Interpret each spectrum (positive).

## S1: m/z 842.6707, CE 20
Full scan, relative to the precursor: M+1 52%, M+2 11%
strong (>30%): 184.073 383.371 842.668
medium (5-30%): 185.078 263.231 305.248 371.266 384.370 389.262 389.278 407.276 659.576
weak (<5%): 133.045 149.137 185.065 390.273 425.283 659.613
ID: Probably PC 40:2, C48H92NO8P, as [M+H]+. A better scan would help confirm this. Eluted at 5.8 min.
Peaks: m/z 842.668 precursor | m/z 390.273 C20H41NO4P+ | m/z 383.371 C28H47+ | m/z 305.248 C20H33O2+ | m/z 184.073 C5H15NO4P+

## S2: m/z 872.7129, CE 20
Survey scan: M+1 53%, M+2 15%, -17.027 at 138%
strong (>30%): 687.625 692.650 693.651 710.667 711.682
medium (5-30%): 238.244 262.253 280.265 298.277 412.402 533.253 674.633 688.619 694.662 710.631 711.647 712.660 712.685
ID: Likely formula C50H97NO10 ([M+H]+, ion C50H98NO10+). Class: Sphingolipids. Eluted at 5.8 min.
Peaks: m/z 712.660 C47H86NO3+ (loss of C3H12O7) | m/z 711.682 C45H91O5+ (loss of C5H7NO5) | m/z 711.647 C44H87O6+ (loss of C6H11NO4) | m/z 710.667 C44H88NO5+ (loss of C6H10O5) | m/z 710.631 C43H84NO6+ (loss of C7H14O4) | m/z 692.650 C44H86NO4+ (loss of C6H12O6) | m/z 674.633 C40H84NO6+ (loss of C10H14O4) | m/z 298.277 C18H36NO2+ | m/z 280.265 C18H34NO+ | m/z 262.253 C18H32N+

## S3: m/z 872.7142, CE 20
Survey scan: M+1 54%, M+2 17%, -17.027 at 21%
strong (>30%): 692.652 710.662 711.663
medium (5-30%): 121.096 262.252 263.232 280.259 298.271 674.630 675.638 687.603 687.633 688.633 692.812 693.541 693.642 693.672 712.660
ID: Likely formula C50H97NO10 ([M+H]+, ion C50H98NO10+). Eluted at 5.8 min.
Peaks: m/z 712.660 C47H86NO3+ (loss of C3H12O7) | m/z 710.662 C44H88NO5+ (loss of C6H10O5) | m/z 693.672 C45H89O4+ (loss of C5H9NO6) | m/z 693.642 C44H85O5+ (loss of C6H13NO5) | m/z 692.652 C44H86NO4+ (loss of C6H12O6) | m/z 675.638 C48H83O+ (loss of C2H15NO9) | m/z 674.630 C40H84NO6+ (loss of C10H14O4) | m/z 298.271 C18H36NO2+ | m/z 262.252 C18H32N+

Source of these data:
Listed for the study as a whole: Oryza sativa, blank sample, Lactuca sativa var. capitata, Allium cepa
MS platform: Waters Xevo G2 Q-Tof
This injection: organism: Benincasa hispida; tissue: pericarp
Title: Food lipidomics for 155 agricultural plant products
